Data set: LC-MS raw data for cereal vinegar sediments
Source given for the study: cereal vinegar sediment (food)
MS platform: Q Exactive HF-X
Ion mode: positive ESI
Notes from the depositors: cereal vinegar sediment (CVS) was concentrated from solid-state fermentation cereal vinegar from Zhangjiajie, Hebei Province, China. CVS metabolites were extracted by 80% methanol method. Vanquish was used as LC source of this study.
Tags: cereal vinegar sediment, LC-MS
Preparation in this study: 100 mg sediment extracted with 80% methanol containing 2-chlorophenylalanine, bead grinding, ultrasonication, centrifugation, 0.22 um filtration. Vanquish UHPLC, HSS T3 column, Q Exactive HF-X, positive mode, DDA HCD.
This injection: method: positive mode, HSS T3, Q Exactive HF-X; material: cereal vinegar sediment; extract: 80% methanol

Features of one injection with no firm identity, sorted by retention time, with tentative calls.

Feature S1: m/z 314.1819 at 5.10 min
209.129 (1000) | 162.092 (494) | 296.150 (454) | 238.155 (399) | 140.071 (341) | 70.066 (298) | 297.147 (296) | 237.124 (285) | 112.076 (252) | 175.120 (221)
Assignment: Small ions: 112.076 C6H10NO+, 70.066 C4H8N+. Possible markers: 70.066 (proline immonium).

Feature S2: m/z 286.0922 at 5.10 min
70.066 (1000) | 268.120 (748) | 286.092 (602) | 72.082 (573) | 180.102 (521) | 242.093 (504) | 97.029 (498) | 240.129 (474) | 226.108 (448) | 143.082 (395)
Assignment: Tentative composition C12H16NO7+.
Peak formulas, by exact mass: m/z 286.092 C12H16NO7+ (precursor) | m/z 180.102 C10H14NO2+ (C2H2O5 lost) | m/z 97.029 C5H5O2+ (C7H11NO5 lost) | m/z 72.082 C4H10N+ | m/z 70.066 C4H8N+

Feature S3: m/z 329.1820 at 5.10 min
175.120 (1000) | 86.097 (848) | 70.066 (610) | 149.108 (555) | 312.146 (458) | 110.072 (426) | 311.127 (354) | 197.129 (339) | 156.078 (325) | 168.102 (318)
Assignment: Candidate ion formulas, none certain: C14H25N4O5+, score 0.86. Top candidate: [M+H]+ of C14H24N4O5. If C14H25N4O5+: fragment formulas: 197.129 C10H17N2O2+, 175.120 C6H15N4O2+, 168.102 C9H14NO2+, 156.078 C6H10N3O2+, 149.108 C9H13N2+, 110.072 C5H8N3+, 86.097 C5H12N+, 70.066 C4H8N+.

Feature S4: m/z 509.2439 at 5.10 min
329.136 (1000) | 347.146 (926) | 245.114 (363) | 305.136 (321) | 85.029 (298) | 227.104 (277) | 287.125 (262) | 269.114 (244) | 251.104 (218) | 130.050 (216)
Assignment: Small ions: 130.050 C5H8NO3+, 85.029 C4H5O2+.

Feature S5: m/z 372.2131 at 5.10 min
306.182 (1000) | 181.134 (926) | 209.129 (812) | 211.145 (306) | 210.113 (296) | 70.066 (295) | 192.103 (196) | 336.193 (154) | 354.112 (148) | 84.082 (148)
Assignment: Tentative composition C17H30N3O6+. Another ion of the same compound would help confirm this.
Peak formulas, by exact mass: m/z 336.193 C17H26N3O4+ (2 H2O lost) | m/z 306.182 C16H24N3O3+ (CH6O3 lost) | m/z 211.145 C11H19N2O2+ (C6H11NO4 lost) | m/z 210.113 C11H16NO3+ (C6H14N2O3 lost) | m/z 209.129 C11H17N2O2+ (C6H13NO4 lost) | m/z 192.103 C11H14NO2+ (C6H16N2O4 lost) | m/z 181.134 C10H17N2O+ (C7H13NO5 lost) | m/z 84.082 C5H10N+ | m/z 70.066 C4H8N+

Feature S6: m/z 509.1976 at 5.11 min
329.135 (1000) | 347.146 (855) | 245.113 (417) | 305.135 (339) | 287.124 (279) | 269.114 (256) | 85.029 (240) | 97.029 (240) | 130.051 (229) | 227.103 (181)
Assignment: Ion C20H33N2O13+, likely [M+H]+ of C20H32N2O13; structure open.
Peak formulas, by exact mass: m/z 347.146 C14H23N2O8+ (C6H10O5 lost) | m/z 329.135 C14H21N2O7+ (C6H12O6 lost) | m/z 305.135 C12H21N2O7+ | m/z 287.124 C12H19N2O6+ | m/z 269.114 C12H17N2O5+ | m/z 245.113 C10H17N2O5+ | m/z 227.103 C10H15N2O4+ | m/z 130.051 C5H8NO3+ | m/z 97.029 C5H5O2+ | m/z 85.029 C4H5O2+

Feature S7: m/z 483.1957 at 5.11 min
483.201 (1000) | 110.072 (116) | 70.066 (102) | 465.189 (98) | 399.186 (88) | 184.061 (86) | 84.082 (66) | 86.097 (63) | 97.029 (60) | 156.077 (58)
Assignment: Small ions: 156.077 C6H10N3O2+, 110.072 C5H8N3+, 97.029 C5H5O2+, 86.097 C5H12N+, 84.082 C5H10N+, 70.066 C4H8N+. Possible markers: 110.072 (histidine immonium), 86.097 (leucine or isoleucine immonium), 84.082 (lysine or pipecolate immonium).

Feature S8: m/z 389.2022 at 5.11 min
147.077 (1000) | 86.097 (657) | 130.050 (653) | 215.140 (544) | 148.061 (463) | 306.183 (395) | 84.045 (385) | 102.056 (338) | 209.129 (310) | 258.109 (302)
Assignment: Tentative composition C16H29N4O7+.
Possible structures for C16H28N4O7 [M+H]+ (probability): Ile-Glu-Gln, CCC(C)C(N)C(=O)NC(CCC(=O)O)C(=O)NC(CCC(N)=O)C(=O)O, p=15% | Leu-Glu-Gln, CC(C)CC(N)C(=O)NC(CCC(=O)O)C(=O)NC(CCC(N)=O)C(=O)O, p=10% | Glu-Gln-Leu, CC(C)CC(NC(=O)C(CCC(N)=O)NC(=O)C(N)CCC(=O)O)C(=O)O, p=7% | something else, p=68%
Peak formulas, by exact mass: m/z 258.109 C10H16N3O5+ (C6H13NO2 lost) | m/z 215.140 C10H19N2O3+ (C6H10N2O4 lost) | m/z 209.129 C11H17N2O2+ (C5H12N2O5 lost) | m/z 148.061 C5H10NO4+ | m/z 147.077 C5H11N2O3+ | m/z 130.050 C5H8NO3+ | m/z 102.056 C4H8NO2+ | m/z 86.097 C5H12N+ | m/z 84.045 C4H6NO+

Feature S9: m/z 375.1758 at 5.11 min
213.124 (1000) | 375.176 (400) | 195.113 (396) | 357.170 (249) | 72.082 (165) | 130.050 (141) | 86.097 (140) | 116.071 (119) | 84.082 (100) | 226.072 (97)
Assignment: Ion C16H27N2O8+, likely [M+H]+ of C16H26N2O8; structure open.
Peak formulas, by exact mass: m/z 375.176 C16H27N2O8+ (precursor) | m/z 226.072 C10H12NO5+ (C6H15NO3 lost) | m/z 213.124 C10H17N2O3+ (C6H10O5 lost) | m/z 195.113 C10H15N2O2+ (C6H12O6 lost) | m/z 130.050 C5H8NO3+ | m/z 116.071 C5H10NO2+ | m/z 86.097 C5H12N+ | m/z 84.082 C5H10N+ | m/z 72.082 C4H10N+

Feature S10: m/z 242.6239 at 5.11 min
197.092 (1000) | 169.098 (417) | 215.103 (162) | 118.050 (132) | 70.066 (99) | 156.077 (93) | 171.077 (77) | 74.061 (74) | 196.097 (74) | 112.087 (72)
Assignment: No confident match or formula.

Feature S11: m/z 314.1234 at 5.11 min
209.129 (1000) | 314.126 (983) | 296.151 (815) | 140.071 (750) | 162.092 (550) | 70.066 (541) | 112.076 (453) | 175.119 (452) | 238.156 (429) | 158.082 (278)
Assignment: Tentative composition C14H20NO7+. This scan alone may not settle the call.

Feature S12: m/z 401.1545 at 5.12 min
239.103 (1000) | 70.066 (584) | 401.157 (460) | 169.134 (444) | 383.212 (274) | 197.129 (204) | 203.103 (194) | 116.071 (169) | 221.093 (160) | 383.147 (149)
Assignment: Candidate ion formulas, none certain: C17H25N2O9+, score 0.45. Losses from the precursor: C6H10O5 to 239.103, C6H12O6 to 221.093. Small ions: 169.134 C9H17N2O+, 116.071 C5H10NO2+, 70.066 C4H8N+. Possible markers: 70.066 (proline immonium).

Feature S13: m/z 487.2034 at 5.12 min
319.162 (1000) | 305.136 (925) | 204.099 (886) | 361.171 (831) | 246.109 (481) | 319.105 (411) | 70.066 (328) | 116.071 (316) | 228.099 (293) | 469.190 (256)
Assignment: Candidate ion formulas, none certain: C20H31N4O10+, score 0.32. Small ions: 116.071 C5H10NO2+, 70.066 C4H8N+. Possible markers: 70.066 (proline immonium).

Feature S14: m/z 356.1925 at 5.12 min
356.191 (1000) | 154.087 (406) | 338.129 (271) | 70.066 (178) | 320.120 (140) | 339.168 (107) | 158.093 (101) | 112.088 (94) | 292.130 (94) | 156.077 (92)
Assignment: Losses from the precursor: NH3 to 339.168. Small ions: 158.093 C6H12N3O2+, 156.077 C6H10N3O2+, 154.087 C8H12NO2+, 112.088 C5H10N3+, 70.066 C4H8N+. Possible markers: 70.066 (proline immonium).

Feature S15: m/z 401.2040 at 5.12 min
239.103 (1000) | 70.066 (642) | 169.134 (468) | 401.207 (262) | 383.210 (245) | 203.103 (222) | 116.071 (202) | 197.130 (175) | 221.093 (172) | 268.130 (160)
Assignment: Small ions: 169.134 C9H17N2O+, 116.071 C5H10NO2+, 70.066 C4H8N+. Possible markers: 70.066 (proline immonium).

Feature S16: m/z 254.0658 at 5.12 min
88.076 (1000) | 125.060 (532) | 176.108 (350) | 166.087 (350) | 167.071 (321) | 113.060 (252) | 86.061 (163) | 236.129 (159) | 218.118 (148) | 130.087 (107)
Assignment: Small ions: 130.087 C6H12NO2+, 125.060 C7H9O2+, 113.060 C6H9O2+, 88.076 C4H10NO+, 86.061 C4H8NO+.

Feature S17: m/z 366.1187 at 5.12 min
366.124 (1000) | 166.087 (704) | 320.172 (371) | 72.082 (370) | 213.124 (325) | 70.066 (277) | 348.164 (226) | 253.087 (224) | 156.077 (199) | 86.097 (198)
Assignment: Small ions: 156.077 C6H10N3O2+, 86.097 C5H12N+, 72.082 C4H10N+, 70.066 C4H8N+. Possible markers: 86.097 (leucine or isoleucine immonium), 70.066 (proline immonium).

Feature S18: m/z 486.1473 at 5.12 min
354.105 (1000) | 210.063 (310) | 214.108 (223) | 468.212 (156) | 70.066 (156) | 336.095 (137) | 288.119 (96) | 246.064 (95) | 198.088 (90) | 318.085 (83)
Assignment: Small ions: 70.066 C4H8N+. Possible markers: 70.066 (proline immonium).

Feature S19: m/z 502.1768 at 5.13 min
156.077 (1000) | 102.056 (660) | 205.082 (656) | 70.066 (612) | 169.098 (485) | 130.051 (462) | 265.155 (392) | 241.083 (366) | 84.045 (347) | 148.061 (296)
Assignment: Small ions: 169.098 C8H13N2O2+, 156.077 C6H10N3O2+, 130.051 C5H8NO3+, 102.056 C4H8NO2+, 84.045 C4H6NO+, 70.066 C4H8N+. Possible markers: 84.045 (glutamate or glutamine fragment), 70.066 (proline immonium).

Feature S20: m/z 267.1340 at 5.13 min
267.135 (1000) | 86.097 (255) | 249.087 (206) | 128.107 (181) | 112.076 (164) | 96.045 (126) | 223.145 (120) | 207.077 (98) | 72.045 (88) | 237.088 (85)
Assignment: Tentative composition C13H19N2O4+.
Peak formulas, by exact mass: m/z 267.135 C13H19N2O4+ (precursor) | m/z 237.088 C11H13N2O4+ (C2H6 lost) | m/z 223.145 C12H19N2O2+ (CO2 lost) | m/z 207.077 C10H11N2O3+ (C3H8O lost) | m/z 128.107 C7H14NO+ (C6H5NO3 lost) | m/z 112.076 C6H10NO+ (C7H9NO3 lost) | m/z 96.045 C5H6NO+ (C8H13NO3 lost) | m/z 86.097 C5H12N+ (C8H7NO4 lost) | m/z 72.045 C3H6NO+ (C10H13NO3 lost)

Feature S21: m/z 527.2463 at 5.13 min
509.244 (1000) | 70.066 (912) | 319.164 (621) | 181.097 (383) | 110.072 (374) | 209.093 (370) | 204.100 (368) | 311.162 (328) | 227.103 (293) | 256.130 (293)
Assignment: Small ions: 110.072 C5H8N3+. Possible markers: 110.072 (histidine immonium).

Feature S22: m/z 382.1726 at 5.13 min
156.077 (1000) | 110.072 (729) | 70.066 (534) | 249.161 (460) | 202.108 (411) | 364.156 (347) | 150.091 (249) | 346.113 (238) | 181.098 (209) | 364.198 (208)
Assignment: Small ions: 156.077 C6H10N3O2+, 110.072 C5H8N3+, 70.066 C4H8N+. Possible markers: 110.072 (histidine immonium), 70.066 (proline immonium).

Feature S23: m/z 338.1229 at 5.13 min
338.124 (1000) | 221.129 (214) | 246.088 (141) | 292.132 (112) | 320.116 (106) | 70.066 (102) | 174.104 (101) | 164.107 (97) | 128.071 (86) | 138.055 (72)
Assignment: Tentative composition C16H20NO7+. Another ion of the same compound would help confirm this.
Peak formulas, by exact mass: m/z 338.124 C16H20NO7+ (precursor) | m/z 174.104 C12H14O+• | m/z 164.107 C10H14NO+ (C6H6O6 lost) | m/z 138.055 C7H8NO2+ | m/z 128.071 C6H10NO2+ | m/z 70.066 C4H8N+

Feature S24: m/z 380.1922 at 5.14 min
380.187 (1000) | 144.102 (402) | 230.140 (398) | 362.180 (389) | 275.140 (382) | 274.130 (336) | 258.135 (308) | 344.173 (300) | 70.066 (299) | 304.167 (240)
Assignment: Losses from the precursor: 2 H2O to 344.173. Small ions: 144.102 C7H14NO2+, 70.066 C4H8N+. Possible markers: 70.066 (proline immonium).

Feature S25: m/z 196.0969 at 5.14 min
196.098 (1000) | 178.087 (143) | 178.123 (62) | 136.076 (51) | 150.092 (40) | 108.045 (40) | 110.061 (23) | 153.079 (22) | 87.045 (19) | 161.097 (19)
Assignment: Ion C10H14NO3+, likely [M+H]+ of C10H13NO3; structure open.
Peak formulas, by exact mass: m/z 196.098 C10H14NO3+ (precursor) | m/z 178.087 C10H12NO2+ (H2O lost) | m/z 153.079 C8H11NO2+• | m/z 150.092 C9H12NO+ (CH2O2 lost) | m/z 136.076 C8H10NO+ (C2H4O2 lost) | m/z 110.061 C6H8NO+ (C4H6O2 lost) | m/z 108.045 C6H6NO+ (C4H8O2 lost) | m/z 87.045 C4H7O2+ (C6H7NO lost)

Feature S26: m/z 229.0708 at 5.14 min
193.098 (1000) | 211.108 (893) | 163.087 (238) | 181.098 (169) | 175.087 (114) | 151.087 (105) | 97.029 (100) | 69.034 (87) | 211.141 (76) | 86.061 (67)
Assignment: Ion C10H14ClN2O2+, likely [M+H]+ of C10H13ClN2O2; structure open.
Peak formulas, by exact mass: m/z 193.098 C10H13N2O2+ (HCl lost) | m/z 181.098 C9H13N2O2+ (CHCl lost) | m/z 175.087 C10H11N2O+ (H3ClO lost) | m/z 163.087 C9H11N2O+ (CH3ClO lost) | m/z 151.087 C8H11N2O+ (C2H3ClO lost) | m/z 97.029 C5H5O2+ (C5H9ClN2 lost) | m/z 86.061 C4H8NO+ (C6H6ClNO lost) | m/z 69.034 C4H5O+ (C6H9ClN2O lost)

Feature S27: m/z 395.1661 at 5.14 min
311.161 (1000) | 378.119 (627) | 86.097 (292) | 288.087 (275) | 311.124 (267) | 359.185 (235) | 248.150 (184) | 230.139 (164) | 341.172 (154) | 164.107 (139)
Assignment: Small ions: 164.107 C10H14NO+, 86.097 C5H12N+. Possible markers: 86.097 (leucine or isoleucine immonium).

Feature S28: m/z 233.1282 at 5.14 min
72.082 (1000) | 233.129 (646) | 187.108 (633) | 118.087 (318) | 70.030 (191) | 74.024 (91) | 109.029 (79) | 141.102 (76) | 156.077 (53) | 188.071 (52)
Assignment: Tentative composition C13H17N2O2+. The call may need more than this one scan.
Peak formulas, by exact mass: m/z 233.129 C13H17N2O2+ (precursor) | m/z 188.071 C11H10NO2+ (C2H7N lost) | m/z 141.102 C7H13N2O+ (C6H4O lost) | m/z 118.087 C5H12NO2+ (C8H5N lost) | m/z 109.029 C6H5O2+ (C7H12N2 lost) | m/z 74.024 C2H4NO2+ (C11H13N lost) | m/z 72.082 C4H10N+ (C9H7NO2 lost) | m/z 70.030 C3H4NO+ (C10H13NO lost)

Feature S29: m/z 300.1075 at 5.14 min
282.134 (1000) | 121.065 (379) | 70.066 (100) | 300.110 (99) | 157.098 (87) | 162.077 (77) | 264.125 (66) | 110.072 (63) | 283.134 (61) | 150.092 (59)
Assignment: Composition C13H18NO7+; not identified further. Another ion of the same compound would help confirm this. Much of the strong signal is not assigned to this ion.

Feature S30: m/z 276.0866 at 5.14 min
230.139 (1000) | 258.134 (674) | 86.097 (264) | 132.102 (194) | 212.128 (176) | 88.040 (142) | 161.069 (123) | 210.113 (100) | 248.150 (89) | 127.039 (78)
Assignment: Small ions: 132.102 C6H14NO2+, 127.039 C6H7O3+, 88.040 C3H6NO2+, 86.097 C5H12N+. Possible markers: 86.097 (leucine or isoleucine immonium).

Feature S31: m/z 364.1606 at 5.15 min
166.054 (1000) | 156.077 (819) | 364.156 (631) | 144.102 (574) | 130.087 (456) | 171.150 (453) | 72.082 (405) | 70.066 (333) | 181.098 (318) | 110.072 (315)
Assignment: Candidate ion formulas, none certain: C16H22N5O5+, score 0.39. Small ions: 171.150 C9H19N2O+, 156.077 C6H10N3O2+, 144.102 C7H14NO2+, 130.087 C6H12NO2+, 110.072 C5H8N3+, 72.082 C4H10N+, 70.066 C4H8N+. Possible markers: 110.072 (histidine immonium), 70.066 (proline immonium).

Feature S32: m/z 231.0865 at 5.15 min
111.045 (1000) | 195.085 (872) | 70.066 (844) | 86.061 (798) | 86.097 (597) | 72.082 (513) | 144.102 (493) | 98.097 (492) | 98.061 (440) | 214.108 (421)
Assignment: Small ions: 111.045 C6H7O2+, 98.061 C5H8NO+, 86.061 C4H8NO+, 72.082 C4H10N+, 70.066 C4H8N+. Possible markers: 70.066 (proline immonium).

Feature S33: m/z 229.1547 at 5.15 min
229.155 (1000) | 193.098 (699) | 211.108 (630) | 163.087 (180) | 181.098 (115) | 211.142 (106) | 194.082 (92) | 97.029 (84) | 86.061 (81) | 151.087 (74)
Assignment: Tentative composition C11H21N2O3+.

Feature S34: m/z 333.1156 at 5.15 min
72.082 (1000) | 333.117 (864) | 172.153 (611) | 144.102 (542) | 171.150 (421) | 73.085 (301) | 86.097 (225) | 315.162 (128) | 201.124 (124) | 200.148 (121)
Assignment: Small ions: 144.102 C7H14NO2+, 86.097 C5H12N+, 72.082 C4H10N+. Possible markers: 86.097 (leucine or isoleucine immonium).
